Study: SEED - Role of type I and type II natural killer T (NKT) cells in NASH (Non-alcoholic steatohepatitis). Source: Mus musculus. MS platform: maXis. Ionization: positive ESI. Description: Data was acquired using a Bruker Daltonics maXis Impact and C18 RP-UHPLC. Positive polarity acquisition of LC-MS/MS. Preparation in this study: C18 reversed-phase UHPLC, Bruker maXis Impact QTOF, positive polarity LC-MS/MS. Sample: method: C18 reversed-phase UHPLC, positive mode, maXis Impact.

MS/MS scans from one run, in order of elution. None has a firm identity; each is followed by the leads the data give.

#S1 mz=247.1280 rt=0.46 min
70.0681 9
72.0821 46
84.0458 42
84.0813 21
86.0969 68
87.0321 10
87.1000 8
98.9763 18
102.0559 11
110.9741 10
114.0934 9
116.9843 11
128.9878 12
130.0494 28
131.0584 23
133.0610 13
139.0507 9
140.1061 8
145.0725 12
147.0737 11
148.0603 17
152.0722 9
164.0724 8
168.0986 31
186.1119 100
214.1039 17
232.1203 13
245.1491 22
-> C10H19N2O5+; most likely C10H18N2O5 as [M+H]+. No structure assigned. Likely class: Carboxylic acids and derivatives.
Peaks:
- 84.0813: C5H10N+ (C5H9NO5 lost)
- 86.0969: C5H12N+ (C5H7NO5 lost)
- 130.0494: C5H8NO3+ (C5H11NO2 lost)
- 133.0610: C4H9N2O3+ (C6H10O2 lost)
- 140.1061: C8H14NO+ (C2H5NO4 lost)
- 148.0603: C5H10NO4+ (C5H9NO lost)
- 186.1119: C9H16NO3+ (CH3NO2 lost)

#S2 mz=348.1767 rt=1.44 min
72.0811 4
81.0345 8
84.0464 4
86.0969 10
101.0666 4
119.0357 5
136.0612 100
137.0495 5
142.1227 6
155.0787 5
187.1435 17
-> Low-mass fragments fit 142.1227 C8H16NO+, 86.0969 C5H12N+.

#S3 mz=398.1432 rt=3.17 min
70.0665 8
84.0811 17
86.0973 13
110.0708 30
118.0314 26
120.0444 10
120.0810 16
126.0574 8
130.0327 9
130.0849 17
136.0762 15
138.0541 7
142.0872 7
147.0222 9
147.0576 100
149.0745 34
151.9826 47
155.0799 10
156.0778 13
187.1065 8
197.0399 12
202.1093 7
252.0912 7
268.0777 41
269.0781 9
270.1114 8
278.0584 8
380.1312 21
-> Neutral losses: H2O to 380.1312. Low-mass fragments fit 136.0762 C8H10NO+, 110.0708 C5H8N3+, 84.0811 C5H10N+.

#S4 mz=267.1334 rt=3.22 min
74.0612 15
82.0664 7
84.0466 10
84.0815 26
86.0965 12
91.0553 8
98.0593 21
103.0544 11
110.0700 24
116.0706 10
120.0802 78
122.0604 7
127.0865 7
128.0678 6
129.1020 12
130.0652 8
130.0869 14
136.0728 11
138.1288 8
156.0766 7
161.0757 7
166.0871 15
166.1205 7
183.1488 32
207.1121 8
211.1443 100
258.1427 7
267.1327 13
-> C13H19N2O4+; most likely C13H18N2O4 as [M+H]+. No structure assigned. Likely class: Carboxylic acids and derivatives.
Peaks:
- 86.0965: C5H12N+ (C8H7NO4 lost)
- 98.0593: C5H8NO+ (C8H11NO3 lost)
- 103.0544: C8H7+ (C5H12N2O4 lost)
- 116.0706: C5H10NO2+ (C8H9NO2 lost)
- 122.0604: C7H8NO+ (C6H11NO3 lost)
- 127.0865: C6H11N2O+ (C7H8O3 lost)
- 129.1020: C6H13N2O+ (C7H6O3 lost)
- 130.0652: C9H8N+ (C4H11NO4 lost)
- 183.1488: C10H19N2O+ (C3O3 lost)
- 207.1121: C11H15N2O2+ (C2H4O2 lost)
- 211.1443: C11H19N2O2+ (C2O2 lost)
- 267.1327: C13H19N2O4+ precursor

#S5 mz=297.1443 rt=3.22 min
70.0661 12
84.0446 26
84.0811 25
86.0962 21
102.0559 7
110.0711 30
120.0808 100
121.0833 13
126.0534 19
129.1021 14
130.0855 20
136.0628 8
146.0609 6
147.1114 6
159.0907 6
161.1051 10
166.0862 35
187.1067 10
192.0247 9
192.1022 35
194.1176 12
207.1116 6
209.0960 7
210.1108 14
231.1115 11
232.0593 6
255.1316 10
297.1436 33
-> C14H21N2O5+; most likely C14H20N2O5 as [M+H]+. No structure assigned. Likely class: Carboxylic acids and derivatives. A better scan would help confirm this.
Peaks:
- 84.0446: C4H6NO+
- 84.0811: C5H10N+
- 86.0962: C5H12N+
- 129.1021: C6H13N2O+ (C8H8O4 lost)
- 130.0855: C6H12NO2+ (C8H9NO3 lost)
- 147.1114: C6H15N2O2+ (C8H6O3 lost)
- 159.0907: C10H11N2+ (C4H10O5 lost)
- 166.0862: C9H12NO2+ (C5H9NO3 lost)
- 187.1067: C8H15N2O3+ (C6H6O2 lost)
- 192.1022: C11H14NO2+ (C3H7NO3 lost)
- 194.1176: C11H16NO2+ (C3H5NO3 lost)
- 207.1116: C11H15N2O2+ (C3H6O3 lost)
- 210.1108: C11H16NO3+ (C3H5NO2 lost)
- 231.1115: C13H15N2O2+ (CH6O3 lost)
- 255.1316: C12H19N2O4+ (C2H2O lost)
- 297.1436: C14H21N2O5+ precursor
Ranked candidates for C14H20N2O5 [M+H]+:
- CC(=O)NC(CCCCn1cc(O)c(=O)cc1C)C(=O)O (in silico) (0.06)
- CC(=O)NC(CCCCn1ccc(=O)c(O)c1C)C(=O)O (in silico) (0.04)
- CC(=O)NC(CCCCNCC(=O)c1ccco1)C(=O)O (in silico) (0.03)
- none of these (0.87)

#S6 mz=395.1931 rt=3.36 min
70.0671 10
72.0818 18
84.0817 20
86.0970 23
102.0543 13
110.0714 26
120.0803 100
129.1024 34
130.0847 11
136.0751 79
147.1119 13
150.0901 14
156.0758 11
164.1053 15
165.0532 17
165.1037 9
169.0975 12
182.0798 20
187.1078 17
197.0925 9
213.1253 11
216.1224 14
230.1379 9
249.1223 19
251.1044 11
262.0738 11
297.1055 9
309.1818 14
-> Best ion formula, uncertain: C18H27N4O6+. Another ion of the same compound would help confirm this.
Peaks:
- 86.0970: C5H12N+
- 102.0543: C4H8NO2+
- 110.0714: C5H8N3+
- 129.1024: C6H13N2O+
- 136.0751: C8H10NO+
- 147.1119: C6H15N2O2+
- 150.0901: C9H12NO+
- 156.0758: C6H10N3O2+
- 164.1053: C8H12N4+•
- 165.0532: C9H9O3+
- 169.0975: C8H13N2O2+
- 182.0798: C9H12NO3+
- 187.1078: C8H15N2O3+
- 197.0925: C9H13N2O3+ (C9H14N2O3 lost)
- 213.1253: C13H15N3+•
- 216.1224: C10H18NO4+ (C8H9N3O2 lost)
- 230.1379: C11H20NO4+ (C7H7N3O2 lost)
- 249.1223: C13H17N2O3+ (C5H10N2O3 lost)
- 262.0738: C16H10N2O2+•
- 297.1055: C13H17N2O6+ (C5H10N2 lost)

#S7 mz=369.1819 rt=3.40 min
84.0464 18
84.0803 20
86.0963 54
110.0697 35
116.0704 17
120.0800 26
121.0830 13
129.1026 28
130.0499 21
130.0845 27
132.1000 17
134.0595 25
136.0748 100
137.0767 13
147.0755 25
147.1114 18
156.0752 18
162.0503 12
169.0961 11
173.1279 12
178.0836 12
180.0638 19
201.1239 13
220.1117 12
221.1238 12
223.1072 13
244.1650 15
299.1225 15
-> Low-mass fragments fit 147.1114 C6H15N2O2+, 147.0755 C5H11N2O3+, 130.0499 C5H8NO3+, 129.1026 C6H13N2O+, 116.0704 C5H10NO2+, 86.0963 C5H12N+, 84.0803 C5H10N+.

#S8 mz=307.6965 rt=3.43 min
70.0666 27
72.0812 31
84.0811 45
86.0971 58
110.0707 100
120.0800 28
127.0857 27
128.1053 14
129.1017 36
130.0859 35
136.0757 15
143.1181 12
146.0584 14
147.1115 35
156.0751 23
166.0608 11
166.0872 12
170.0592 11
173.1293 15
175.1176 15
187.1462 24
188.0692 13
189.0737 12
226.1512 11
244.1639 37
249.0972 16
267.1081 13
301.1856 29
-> Low-mass fragments fit 86.0971 C5H12N+, 84.0811 C5H10N+, 72.0812 C4H10N+.
